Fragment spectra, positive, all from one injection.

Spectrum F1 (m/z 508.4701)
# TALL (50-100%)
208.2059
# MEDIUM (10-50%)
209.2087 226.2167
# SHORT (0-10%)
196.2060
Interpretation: Tentatively the lipid Cer 32:2;O2 (C32H61NO3, [M+H]+). Observed at 8.9 min.
Peaks:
  226.2167 = C14H28NO+
  208.2059 = C14H26N+
  196.2060 = C13H26N+

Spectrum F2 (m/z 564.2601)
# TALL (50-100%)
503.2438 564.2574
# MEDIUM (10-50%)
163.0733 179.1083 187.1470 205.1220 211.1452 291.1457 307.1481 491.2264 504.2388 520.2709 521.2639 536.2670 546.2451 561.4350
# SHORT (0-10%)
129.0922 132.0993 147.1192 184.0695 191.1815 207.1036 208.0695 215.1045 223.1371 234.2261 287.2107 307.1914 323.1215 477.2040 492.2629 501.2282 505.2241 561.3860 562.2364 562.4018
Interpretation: Mass differences fit CO to 536.2670, CO2 to 520.2709, C2H4O2 to 504.2388. Observed at 7.5 min.

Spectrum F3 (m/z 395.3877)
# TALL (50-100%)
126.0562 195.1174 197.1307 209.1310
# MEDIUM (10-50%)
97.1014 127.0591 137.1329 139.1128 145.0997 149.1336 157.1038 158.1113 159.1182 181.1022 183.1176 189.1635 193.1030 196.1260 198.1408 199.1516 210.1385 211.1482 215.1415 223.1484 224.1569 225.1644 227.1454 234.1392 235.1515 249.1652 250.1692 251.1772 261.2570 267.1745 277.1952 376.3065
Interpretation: Small ions: 137.1329 C10H17+, 97.1014 C7H13+. Observed at 8.6 min.

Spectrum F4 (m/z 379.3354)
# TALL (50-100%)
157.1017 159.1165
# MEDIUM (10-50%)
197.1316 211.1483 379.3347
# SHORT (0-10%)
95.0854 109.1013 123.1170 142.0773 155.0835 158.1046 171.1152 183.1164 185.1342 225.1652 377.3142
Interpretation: Ion formula probably C28H43+. Observed at 7.4 min.
Candidates, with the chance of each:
  Cc1c2c(cc3c1CCC1(C)C3CCC1C(C)CCC(C)C(C)C)CC(O)CC2 as [M+H-H2O]+ 7%
  Cc1c2c(cc3c1CCC1(C)C3CCC1C(C)CCC(C)C(C)C)CCC=C2 as [M+H]+ 6%
  other 87%
Peaks:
  379.3347 = C28H43+ precursor
  211.1483 = C16H19+
  197.1316 = C15H17+
  183.1164 = C14H15+
  159.1165 = C12H15+
  157.1017 = C12H13+
  123.1170 = C9H15+
  109.1013 = C8H13+
  95.0854 = C7H11+

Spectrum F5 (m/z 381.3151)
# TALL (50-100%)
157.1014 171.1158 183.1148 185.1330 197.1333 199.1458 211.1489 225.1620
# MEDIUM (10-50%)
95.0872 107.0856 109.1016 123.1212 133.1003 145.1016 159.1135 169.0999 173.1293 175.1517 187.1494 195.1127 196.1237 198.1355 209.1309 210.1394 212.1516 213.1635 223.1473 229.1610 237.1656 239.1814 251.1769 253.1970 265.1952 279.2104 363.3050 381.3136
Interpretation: Ion formula probably C27H41O+. Observed at 7.7 min.

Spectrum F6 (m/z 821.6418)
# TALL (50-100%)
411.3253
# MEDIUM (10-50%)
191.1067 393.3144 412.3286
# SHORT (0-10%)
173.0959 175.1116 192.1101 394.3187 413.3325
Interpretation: Composition C56H85O4+; not identified further. A better scan would help confirm this. Observed at 7.8 min.
Peaks:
  411.3253 = C28H43O2+
  393.3144 = C28H41O+
  191.1067 = C12H15O2+
  175.1116 = C12H15O+
  173.0959 = C12H13O+

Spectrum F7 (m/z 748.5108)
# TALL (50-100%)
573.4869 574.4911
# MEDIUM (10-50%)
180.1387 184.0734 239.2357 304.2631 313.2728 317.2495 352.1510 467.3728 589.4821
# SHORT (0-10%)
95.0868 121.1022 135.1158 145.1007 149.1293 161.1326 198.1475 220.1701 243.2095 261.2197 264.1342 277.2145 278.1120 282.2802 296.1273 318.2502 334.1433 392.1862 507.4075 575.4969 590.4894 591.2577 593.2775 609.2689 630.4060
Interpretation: C39H75NO10P+; most likely C39H74NO10P as [M+H]+. No structure assigned. Class: Glycerophospholipids. Observed at 8.2 min.
Peaks:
  590.4894 = C33H69NO5P+
  589.4821 = C37H65O5+
  573.4869 = C37H65O4+
  467.3728 = C28H51O5+
  352.1510 = C14H27NO7P+
  334.1433 = C21H20NO3+
  313.2728 = C19H37O3+
  304.2631 = C20H34NO+
  296.1273 = C18H18NO3+
  282.2802 = C18H36NO+
  277.2145 = C18H29O2+
  243.2095 = C18H27+
  239.2357 = C16H31O+
  220.1701 = C14H22NO+
  184.0734 = C5H15NO4P+
  180.1387 = C11H18NO+
  161.1326 = C12H17+
  145.1007 = C11H13+
  135.1158 = C10H15+

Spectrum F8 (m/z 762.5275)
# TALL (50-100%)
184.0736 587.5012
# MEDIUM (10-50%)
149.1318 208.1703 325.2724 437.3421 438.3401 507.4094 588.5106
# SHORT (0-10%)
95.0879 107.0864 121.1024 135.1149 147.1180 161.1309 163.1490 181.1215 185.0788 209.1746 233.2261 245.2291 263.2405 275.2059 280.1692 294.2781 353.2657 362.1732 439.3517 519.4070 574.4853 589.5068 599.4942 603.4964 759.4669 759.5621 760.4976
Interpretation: Tentatively the lipid PS 34:1 (C40H76NO10P, [M+H]+). Observed at 8.3 min.
Peaks:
  603.4964 = C38H67O5+
  588.5106 = C34H71NO4P+
  587.5012 = C38H67O4+
  574.4853 = C36H64NO4+
  438.3401 = C22H48NO7+
  325.2724 = C20H37O3+
  294.2781 = C19H36NO+
  280.1692 = C19H22NO+
  233.2261 = C17H29+
  208.1703 = C13H22NO+
  184.0736 = C5H15NO4P+
  181.1215 = C11H17O2+
  163.1490 = C12H19+
  149.1318 = C11H17+
  107.0864 = C8H11+

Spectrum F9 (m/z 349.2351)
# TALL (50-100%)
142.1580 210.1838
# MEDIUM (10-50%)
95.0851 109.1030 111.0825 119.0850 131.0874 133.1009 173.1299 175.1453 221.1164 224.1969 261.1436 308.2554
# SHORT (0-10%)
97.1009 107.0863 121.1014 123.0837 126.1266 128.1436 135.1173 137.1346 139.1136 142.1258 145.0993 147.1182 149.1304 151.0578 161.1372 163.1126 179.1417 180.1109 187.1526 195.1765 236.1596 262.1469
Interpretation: Small ions: 135.1173 C10H15+, 133.1009 C10H13+, 128.1436 C8H18N+, 121.1014 C9H13+, 119.0850 C9H11+, 107.0863 C8H11+, 97.1009 C7H13+, 95.0851 C7H11+. Observed at 7.0 min.

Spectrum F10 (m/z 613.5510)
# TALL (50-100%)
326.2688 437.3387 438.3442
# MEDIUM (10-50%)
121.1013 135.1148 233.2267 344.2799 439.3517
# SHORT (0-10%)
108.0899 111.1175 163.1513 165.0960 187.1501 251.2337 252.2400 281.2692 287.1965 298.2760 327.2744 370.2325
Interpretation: Small ions: 121.1013 C9H13+, 111.1175 C8H15+. Observed at 9.8 min.

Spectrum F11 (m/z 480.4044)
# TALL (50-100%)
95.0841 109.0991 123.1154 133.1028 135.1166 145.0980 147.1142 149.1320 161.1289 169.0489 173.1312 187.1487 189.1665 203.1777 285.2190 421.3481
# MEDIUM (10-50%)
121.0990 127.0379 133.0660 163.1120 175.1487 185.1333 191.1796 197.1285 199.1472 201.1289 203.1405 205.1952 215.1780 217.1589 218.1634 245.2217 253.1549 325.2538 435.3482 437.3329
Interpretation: Ion formula probably C29H54NO4+. Observed at 8.7 min.

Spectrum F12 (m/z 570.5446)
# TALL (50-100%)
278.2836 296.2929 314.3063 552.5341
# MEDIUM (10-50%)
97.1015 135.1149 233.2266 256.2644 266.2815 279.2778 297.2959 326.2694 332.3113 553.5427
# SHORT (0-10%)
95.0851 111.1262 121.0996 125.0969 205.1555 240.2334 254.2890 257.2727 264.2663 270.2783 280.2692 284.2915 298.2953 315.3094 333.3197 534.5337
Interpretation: Composition C35H72NO4+; not identified further. Observed at 9.7 min.
Peaks:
  552.5341 = C35H70NO3+ (loss of H2O)
  314.3063 = C19H40NO2+
  278.2836 = C19H36N+
  270.2783 = C17H36NO+
  256.2644 = C16H34NO+
  233.2266 = C17H29+
  125.0969 = C8H13O+
  97.1015 = C7H13+
  95.0851 = C7H11+

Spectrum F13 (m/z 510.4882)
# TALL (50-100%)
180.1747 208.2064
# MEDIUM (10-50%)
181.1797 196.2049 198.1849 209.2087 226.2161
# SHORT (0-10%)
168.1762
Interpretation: Tentatively the lipid Cer 32:1;O2 (C32H63NO3, [M+H]+). A better scan would help confirm this. Observed at 9.4 min.
Peaks:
  226.2161 = C14H28NO+
  208.2064 = C14H26N+
  198.1849 = C12H24NO+
  196.2049 = C13H26N+
  180.1747 = C12H22N+

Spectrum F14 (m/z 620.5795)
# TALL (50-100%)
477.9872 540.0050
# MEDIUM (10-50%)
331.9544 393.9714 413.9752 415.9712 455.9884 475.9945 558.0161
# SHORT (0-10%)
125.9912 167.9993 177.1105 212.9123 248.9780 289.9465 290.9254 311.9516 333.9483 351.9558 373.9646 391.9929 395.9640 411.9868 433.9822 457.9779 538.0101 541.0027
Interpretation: Reads as inorganic or metal-containing ion. Observed at 9.6 min.

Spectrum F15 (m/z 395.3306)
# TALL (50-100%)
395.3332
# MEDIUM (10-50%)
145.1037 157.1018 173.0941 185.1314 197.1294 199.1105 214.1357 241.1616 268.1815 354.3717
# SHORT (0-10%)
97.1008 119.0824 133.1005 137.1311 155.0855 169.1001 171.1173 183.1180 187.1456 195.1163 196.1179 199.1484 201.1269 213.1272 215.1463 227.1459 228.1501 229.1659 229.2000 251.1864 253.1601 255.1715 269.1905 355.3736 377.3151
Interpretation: Small ions: 171.1173 C13H15+, 157.1018 C12H13+, 155.0855 C12H11+, 133.1005 C10H13+, 97.1008 C7H13+. Observed at 9.2 min.

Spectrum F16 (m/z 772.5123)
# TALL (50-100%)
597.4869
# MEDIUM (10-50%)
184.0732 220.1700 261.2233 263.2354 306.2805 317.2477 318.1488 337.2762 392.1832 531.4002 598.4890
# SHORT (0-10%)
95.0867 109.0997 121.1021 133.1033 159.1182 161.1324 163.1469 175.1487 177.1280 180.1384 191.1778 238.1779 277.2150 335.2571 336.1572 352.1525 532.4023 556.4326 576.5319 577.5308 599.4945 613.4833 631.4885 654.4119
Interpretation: Ion formula probably C41H75NO10P+. Class: Glycerophospholipids. Observed at 7.8 min.
Peaks:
  654.4119 = C35H61NO8P+
  613.4833 = C39H65O5+
  576.5319 = C37H70NO3+
  337.2762 = C24H35N+•
  336.1572 = C14H27NO6P+
  335.2571 = C21H35O3+
  318.1488 = C21H20NO2+
  317.2477 = C21H33O2+
  306.2805 = C20H36NO+
  277.2150 = C18H29O2+
  263.2354 = C18H31O+
  220.1700 = C14H22NO+
  184.0732 = C5H15NO4P+
  180.1384 = C11H18NO+
  177.1280 = C12H17O+
  175.1487 = C13H19+
  161.1324 = C12H17+
  121.1021 = C9H13+

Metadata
Species: Atta texana
Mass spectrometer: maXis
Method: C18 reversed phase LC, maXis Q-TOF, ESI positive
Setting: trash location TT
Extract: dichloromethane-methanol (2:1)
Material: ant trash material
Title: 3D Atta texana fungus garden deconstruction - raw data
